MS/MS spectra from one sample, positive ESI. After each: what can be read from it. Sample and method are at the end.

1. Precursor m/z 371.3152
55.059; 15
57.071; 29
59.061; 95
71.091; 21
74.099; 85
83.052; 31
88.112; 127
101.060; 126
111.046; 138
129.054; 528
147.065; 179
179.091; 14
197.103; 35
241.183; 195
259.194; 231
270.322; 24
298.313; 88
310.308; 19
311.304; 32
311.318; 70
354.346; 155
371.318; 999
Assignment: By mass alone: 101.060 C5H9O2+, 88.112 C5H14N+. It comes off at 216 s.

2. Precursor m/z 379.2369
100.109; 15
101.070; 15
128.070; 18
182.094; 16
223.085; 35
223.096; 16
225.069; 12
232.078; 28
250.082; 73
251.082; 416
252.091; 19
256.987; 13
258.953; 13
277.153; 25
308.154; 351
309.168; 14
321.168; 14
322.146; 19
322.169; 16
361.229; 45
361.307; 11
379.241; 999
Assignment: Candidate ion formulas, none certain: C24H31N2O2+ (score 0.69, explains 37%). If right, neutral C24H30N2O2, [M+H]+. Under C24H31N2O2+: assigned ions: 361.229 C24H29N2O+, 251.082 C15H11N2O2+, 223.085 C14H11N2O+, 128.070 C6H10NO2+. It comes off at 216 s.

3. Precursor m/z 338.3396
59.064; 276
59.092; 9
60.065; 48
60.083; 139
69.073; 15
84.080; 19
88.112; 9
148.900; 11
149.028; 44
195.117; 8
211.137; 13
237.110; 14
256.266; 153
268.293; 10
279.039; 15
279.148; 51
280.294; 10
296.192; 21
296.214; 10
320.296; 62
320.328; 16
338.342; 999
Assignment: Tentative composition C22H44NO+. A better scan would help confirm this. It comes off at 216 s.

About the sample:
Sample origin: Mus musculus
Run details: time: 24 weeks of age; material: dorsal root ganglia; strain: C57BL/6; treatment: high-fat diet
Title: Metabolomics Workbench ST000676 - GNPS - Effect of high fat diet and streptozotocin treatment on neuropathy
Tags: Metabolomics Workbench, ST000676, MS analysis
